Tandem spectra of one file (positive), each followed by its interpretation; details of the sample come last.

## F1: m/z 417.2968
145.061	100.0 C5H9N2O3+
106.050	41.3 C3H8NO3+
312.254	41.0 C18H34NO3+ loss of C3H7NO3
399.286	32.9 C21H39N2O5+ loss of H2O
284.259	27.6 C17H34NO2+ loss of C4H7NO4
149.096	23.6 C10H13O+
266.248	21.4 C17H32NO+ loss of C4H9NO5
116.035	12.4 C4H6NO3+
151.076	11.9 C9H11O2+
381.275	11.7 C21H37N2O4+ loss of 2 H2O
189.128	10.4 C13H17O+
81.071	9.9 C6H9+
399.329	9.6
358.281	9.1
163.072	8.1 C5H11N2O4+
191.107	7.5 C12H15O2+
237.221	7.3 C16H29O+ loss of C5H12N2O5
95.086	6.9 C7H11+
135.117	6.3
83.086	6.1 C6H11+
219.211	5.7 C16H27+ loss of C5H14N2O6
255.211	5.4 C19H27+ loss of C2H14N2O6
107.086	5.0 C8H11+
357.278	5.0
187.072	5.0 C7H11N2O4+
88.040	4.6 C3H6NO2+
123.117	4.4 C9H15+
149.133	4.3 C11H17+
Annotation: Likely formula C21H40N2O6 ([M+H]+, ion C21H41N2O6+). A better scan would help confirm this. Eluted at 354 s.
Chance of each structure for C21H40N2O6 [M+H]+: CCCCCCCCCCCCCC(O)CC(=O)NCC(=O)NC(CO)C(=O)O (in silico) (0.09) | CC(C)CCCCCCCCCCC(O)CC(=O)NCC(=O)NC(CO)C(=O)O (in silico) (0.04) | not listed (0.87)

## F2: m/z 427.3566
149.096	100.0 C10H13O+
151.075	31.6 C9H11O2+
191.107	11.4 C12H15O2+
205.122	7.6 C13H17O2+
165.091	7.2 C10H13O2+
109.102	4.6 C8H13+
175.112	3.6
81.071	3.4
95.086	3.2
135.117	3.0
123.117	2.9
121.102	2.9
189.127	2.5
340.225	2.5
177.091	2.3
93.071	2.3
107.086	2.1
155.011	2.0
Annotation: Likely formula C29H46O2 ([M+H]+, ion C29H47O2+). Class: Prenol lipids. Eluted at 401 s.
Chance of each structure for C29H46O2 [M+H]+: CC(C)=CCCC(C)=CCCC(C)CCCC1(C)CCc2c(C)c(O)c(C)c(C)c2O1 (0.43) | CC(C)=CCCC(C)=CCCC(C)=CCCC(C)CCc1c(C)c(O)c(C)c(C)c1O (0.11) | not listed (0.46)

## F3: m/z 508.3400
353.305	100.0 C22H41O3+ loss of C3H10NO4P
76.077	17.4 C3H10NO+
81.070	12.2 C6H9+
508.342	11.8 precursor
95.086	10.8 C7H11+
83.086	7.8 C6H11+
490.331	7.5 C25H49NO6P+ loss of H2O
97.102	7.4 C7H13+
142.027	5.0 C2H9NO4P+
109.102	4.9 C8H13+
230.079	4.5 C6H17NO6P+
121.101	4.3
274.835	3.7
149.096	3.6
346.202	3.6
167.072	3.5
349.782	3.4
119.085	3.2
Annotation: Likely formula C25H50NO7P ([M+H]+, ion C25H51NO7P+). Class: Glycerophospholipids. Eluted at 382 s.
Chance of each structure for C25H50NO7P [M+H]+: CCCCCCCCCC=CCCCCCCCC(=O)OCC(O)COP(=O)(O)OCCNC (in silico) (0.15) | CCCCCCC1CC1CCCCCCCCCC(=O)OCC(O)COP(=O)(O)OCCNC (in silico) (0.04) | not listed (0.81)

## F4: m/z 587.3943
307.191	100.0 C18H27O4+
167.034	91.3 C8H7O4+
123.044	41.8 C7H7O2+
289.180	35.2 C18H25O3+
263.201	29.1 C17H27O2+
177.128	23.6 C12H17O+
163.076	19.3 C10H11O2+
149.060	11.2 C9H9O2+
263.165	11.0 C16H23O3+
587.390	9.4 precursor
87.045	9.0 C4H7O2+
207.102	9.0 C12H15O3+
177.055	8.8 C10H9O3+
261.185	8.4 C17H25O2+
121.065	7.7 C8H9O+
271.171	5.6 C18H23O2+
177.091	4.9 C11H13O2+
189.091	4.5 C12H13O2+
191.071	3.8
161.060	3.2
109.101	3.0
210.869	2.7
193.859	2.3
384.066	2.3
Annotation: [M+H]+ of C35H54O7; a weak lead is Integracin B, CCCC(O)CCCCCCCc1cc(O)cc(O)c1C(=O)OC(CCC)CCCCCCCc1cc(O)cc(O)c1 or something close to it. Class: Benzene and substituted derivatives. Eluted at 428 s.
Chance of each structure for C35H54O7 [M+H]+: Integracin B, CCCC(O)CCCCCCCc1cc(O)cc(O)c1C(=O)OC(CCC)CCCCCCCc1cc(O)cc(O)c1 (0.57) | not listed (0.43)

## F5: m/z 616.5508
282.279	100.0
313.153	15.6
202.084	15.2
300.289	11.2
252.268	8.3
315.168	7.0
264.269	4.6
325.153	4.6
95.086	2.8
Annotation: Formula candidates: C36H74NO6+ (score 0.86, explains 95%). Top candidate: [M+NH4]+ of C36H70O6. Assuming C36H74NO6+: assigned ions: 300.289 C18H38NO2+, 282.279 C18H36NO+, 264.269 C18H34N+, 252.268 C17H34N+. Eluted at 319 s.

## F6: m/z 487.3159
487.319	100.0 precursor
264.268	25.1 C18H34N+
387.049	3.1
397.682	2.4
83.049	2.3 C5H7O+
106.051	2.1 C3H8NO3+
81.884	2.0
75.916	1.9
Annotation: Best ion formula, uncertain: C28H43N2O5+. Eluted at 436 s.
Chance of each structure for C28H42N2O5 [M+H]+: fenoxedil, CCCCOc1ccc(OCC(=O)N(CCN(CC)CC)c2cc(OCC)ccc2OCC)cc1 (0.15) | not listed (0.85)

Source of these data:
Sample origin: Mus musculus
Acquired on: Q Exactive
Extract: methanol-water (4:1)
Method: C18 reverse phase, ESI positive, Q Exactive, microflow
Time: day 8
Diet phase: returned to normal diet
Health: healthy
Material: feces
Treatment: iron-deficient diet
Dataset: 09182020 Mouse diet study microflow
Tags: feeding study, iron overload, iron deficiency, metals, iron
